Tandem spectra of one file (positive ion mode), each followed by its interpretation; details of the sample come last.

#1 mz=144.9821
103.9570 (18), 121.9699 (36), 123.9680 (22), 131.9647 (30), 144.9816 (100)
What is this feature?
Likely inorganic or metal-containing ion. RT = 7.9 min

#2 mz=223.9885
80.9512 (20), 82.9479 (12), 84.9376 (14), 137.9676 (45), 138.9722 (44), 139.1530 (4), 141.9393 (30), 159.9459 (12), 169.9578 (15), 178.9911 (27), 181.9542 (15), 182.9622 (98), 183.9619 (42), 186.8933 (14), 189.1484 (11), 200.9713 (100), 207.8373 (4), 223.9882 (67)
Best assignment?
Likely inorganic or metal-containing ion. This scan alone may not settle the call. RT = 8.6 min

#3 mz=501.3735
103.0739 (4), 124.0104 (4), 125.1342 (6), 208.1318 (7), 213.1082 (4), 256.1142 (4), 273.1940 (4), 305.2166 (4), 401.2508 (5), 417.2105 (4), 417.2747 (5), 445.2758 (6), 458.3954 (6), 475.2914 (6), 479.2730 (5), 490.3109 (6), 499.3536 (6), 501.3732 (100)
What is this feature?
Tentative composition C26H54NaO7+. This ion alone may not settle the call. RT = 7.4 min

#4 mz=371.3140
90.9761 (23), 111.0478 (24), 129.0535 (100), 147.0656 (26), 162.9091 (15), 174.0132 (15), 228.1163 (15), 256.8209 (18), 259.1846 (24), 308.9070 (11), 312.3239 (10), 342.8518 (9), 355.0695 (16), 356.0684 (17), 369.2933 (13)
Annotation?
Tentative composition C22H43O4+. Some main peaks are unassigned, so the spectrum may be mixed. RT = 8.4 min

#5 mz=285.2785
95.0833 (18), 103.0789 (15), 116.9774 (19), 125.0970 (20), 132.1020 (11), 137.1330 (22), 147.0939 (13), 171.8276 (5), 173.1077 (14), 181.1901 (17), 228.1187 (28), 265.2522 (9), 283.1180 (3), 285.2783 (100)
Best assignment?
Tentative composition C18H37O2+. This scan alone may not settle the call. RT = 8.2 min

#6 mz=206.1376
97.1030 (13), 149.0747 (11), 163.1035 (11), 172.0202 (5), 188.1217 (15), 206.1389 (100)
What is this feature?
Composition C9H20NO4+; not identified further. This scan alone may not settle the call. RT = 6.3 min

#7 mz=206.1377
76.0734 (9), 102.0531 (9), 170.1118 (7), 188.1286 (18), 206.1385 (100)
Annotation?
Likely Dexpanthenol, CC(C)(CO)C(O)C(=O)NCCCO (C9H19NO4, [M+H]+). RT = 7.0 min.
Peaks: 206.1385 precursor; 188.1286 C9H18NO3+ (H2O lost); 102.0531 C4H8NO2+ (C5H12O2 lost)
Candidates for C9H19NO4 [M+H]+, with the chance of each: 83% Dexpanthenol, CC(C)(CO)C(O)C(=O)NCCCO; 17% none of these

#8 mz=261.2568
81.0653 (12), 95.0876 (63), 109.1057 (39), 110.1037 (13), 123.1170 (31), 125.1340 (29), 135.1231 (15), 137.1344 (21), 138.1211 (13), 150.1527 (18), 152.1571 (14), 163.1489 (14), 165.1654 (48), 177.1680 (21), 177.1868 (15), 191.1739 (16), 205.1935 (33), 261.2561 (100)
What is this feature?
Composition C19H33+; not identified further. This scan alone may not settle the call. RT = 7.6 min

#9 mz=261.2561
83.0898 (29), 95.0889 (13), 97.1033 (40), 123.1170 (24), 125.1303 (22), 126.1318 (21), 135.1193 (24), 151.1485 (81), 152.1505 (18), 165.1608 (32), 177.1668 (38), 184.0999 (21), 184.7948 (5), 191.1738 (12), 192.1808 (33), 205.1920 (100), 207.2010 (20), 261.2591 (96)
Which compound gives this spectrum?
Composition C19H33+; not identified further. This scan alone may not settle the call. Some main peaks are unassigned, so the spectrum may be mixed. RT = 7.6 min

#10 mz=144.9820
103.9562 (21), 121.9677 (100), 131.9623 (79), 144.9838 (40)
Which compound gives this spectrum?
Likely inorganic or metal-containing ion. RT = 7.8 min

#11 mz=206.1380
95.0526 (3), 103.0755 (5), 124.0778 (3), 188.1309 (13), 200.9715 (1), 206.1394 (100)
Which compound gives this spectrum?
Tentative composition C9H20NO4+. RT = 6.2 min

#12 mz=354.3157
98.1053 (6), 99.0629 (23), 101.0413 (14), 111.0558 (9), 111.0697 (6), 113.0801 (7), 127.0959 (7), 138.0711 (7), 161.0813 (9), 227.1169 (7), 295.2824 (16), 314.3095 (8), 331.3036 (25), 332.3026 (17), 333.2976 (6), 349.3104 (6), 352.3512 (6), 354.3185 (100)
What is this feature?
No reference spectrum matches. No formula scored well. Fragments with one fitting formula: 111.0558 C5H7N2O+. RT = 7.1 min

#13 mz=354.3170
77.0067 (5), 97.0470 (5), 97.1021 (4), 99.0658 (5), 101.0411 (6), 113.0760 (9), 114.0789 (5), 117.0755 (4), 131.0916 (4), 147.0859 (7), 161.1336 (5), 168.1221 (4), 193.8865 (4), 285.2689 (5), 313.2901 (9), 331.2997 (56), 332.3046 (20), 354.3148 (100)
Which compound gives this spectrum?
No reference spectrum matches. No formula scored well. Fragments with one fitting formula: 97.1021 C7H13+. RT = 8.3 min

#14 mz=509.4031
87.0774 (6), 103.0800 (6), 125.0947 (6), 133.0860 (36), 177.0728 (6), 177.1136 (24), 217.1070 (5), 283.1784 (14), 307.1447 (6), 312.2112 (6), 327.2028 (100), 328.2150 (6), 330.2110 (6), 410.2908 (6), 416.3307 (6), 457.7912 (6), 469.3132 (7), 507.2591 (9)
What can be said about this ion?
Tentative composition C34H53O3+. This scan alone may not settle the call. Some main peaks are unassigned, so the spectrum may be mixed. RT = 6.9 min

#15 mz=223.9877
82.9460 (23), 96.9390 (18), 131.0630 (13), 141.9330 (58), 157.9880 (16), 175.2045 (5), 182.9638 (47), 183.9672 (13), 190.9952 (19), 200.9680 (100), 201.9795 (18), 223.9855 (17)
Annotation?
Likely inorganic or metal-containing ion. This scan alone may not settle the call. RT = 8.5 min

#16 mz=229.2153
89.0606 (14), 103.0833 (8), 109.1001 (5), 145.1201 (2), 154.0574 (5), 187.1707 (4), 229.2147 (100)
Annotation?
Ion C14H29O2+, likely [M+H]+ of C14H28O2; structure open. RT = 7.0 min.
Peaks: 229.2147 precursor; 187.1707 C11H23O2+ (C3H6 lost); 109.1001 C8H13+ (C6H16O2 lost)
Candidates for C14H28O2 [M+H]+, with the chance of each: 43% Decyl butyrate, CCCCCCCCCCOC(=O)CCC; 9% 8-methylnonyl butanoate, CCCC(=O)OCCCCCCCC(C)C; 5% Myristic acid, CCCCCCCCCCCCCC(=O)O; 43% none of these

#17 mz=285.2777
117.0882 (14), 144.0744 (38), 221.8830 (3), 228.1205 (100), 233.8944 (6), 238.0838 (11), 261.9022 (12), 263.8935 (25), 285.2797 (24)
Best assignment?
Composition C18H37O2+; not identified further. This scan alone may not settle the call. Some main peaks are unassigned, so the spectrum may be mixed. RT = 8.2 min

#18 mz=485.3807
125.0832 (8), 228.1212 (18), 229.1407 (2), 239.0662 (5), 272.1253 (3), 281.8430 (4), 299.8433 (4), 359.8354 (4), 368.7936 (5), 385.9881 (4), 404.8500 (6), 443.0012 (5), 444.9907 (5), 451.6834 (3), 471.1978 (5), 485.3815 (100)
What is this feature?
Tentative composition C26H54NaO6+. This ion alone may not settle the call. RT = 7.9 min

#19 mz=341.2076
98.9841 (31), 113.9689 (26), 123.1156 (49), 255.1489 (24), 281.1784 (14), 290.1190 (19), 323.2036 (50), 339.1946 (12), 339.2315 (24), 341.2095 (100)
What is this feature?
Composition C20H30NaO3+; not identified further. This ion alone may not settle the call. RT = 5.9 min

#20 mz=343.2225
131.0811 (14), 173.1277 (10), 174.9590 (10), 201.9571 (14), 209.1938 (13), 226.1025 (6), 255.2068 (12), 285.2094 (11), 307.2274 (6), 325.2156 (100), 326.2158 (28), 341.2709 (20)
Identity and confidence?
Ion C20H32NaO3+, likely [M+Na]+ of C20H32O3; structure open. This scan alone may not settle the call. RT = 6.3 min.
Peaks: 325.2156 C20H30NaO2+ (H2O lost)

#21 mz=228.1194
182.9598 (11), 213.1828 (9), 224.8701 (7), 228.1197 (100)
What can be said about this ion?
Composition C9H19NNaO4+; not identified further. This ion alone may not settle the call. RT = 8.6 min

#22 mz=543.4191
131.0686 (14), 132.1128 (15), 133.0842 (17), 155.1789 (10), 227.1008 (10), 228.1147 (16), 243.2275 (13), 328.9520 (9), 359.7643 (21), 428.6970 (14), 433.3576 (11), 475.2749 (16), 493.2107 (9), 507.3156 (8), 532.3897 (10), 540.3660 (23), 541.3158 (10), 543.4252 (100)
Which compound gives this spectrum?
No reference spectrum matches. No formula scored well. Fragments with one fitting formula: 155.1789 C11H23+, 132.1128 C5H14N3O+. RT = 8.2 min

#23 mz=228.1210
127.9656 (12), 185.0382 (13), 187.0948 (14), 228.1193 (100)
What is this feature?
Composition C9H19NNaO4+; not identified further. This ion alone may not settle the call. RT = 8.0 min

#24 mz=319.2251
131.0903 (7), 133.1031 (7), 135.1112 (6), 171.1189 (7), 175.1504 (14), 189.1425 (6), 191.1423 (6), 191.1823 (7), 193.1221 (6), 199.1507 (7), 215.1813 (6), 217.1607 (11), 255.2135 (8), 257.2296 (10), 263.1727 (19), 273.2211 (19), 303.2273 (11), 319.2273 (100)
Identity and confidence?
Tentative composition C20H31O3+. RT = 6.1 min

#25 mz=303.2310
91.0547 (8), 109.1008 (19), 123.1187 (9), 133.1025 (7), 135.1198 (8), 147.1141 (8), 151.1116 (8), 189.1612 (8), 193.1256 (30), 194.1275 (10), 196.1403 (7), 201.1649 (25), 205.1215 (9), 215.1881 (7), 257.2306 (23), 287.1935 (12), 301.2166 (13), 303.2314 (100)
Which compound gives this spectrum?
Composition C20H31O2+; not identified further. RT = 5.9 min

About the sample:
Species: Homo sapiens
Instrument: maXis
Preparation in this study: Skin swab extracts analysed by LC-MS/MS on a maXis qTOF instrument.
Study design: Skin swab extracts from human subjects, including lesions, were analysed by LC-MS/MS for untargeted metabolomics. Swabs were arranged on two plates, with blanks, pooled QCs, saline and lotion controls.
Material: skin swab extract
Title: skin swabs
Keywords: skin swabs, lesions
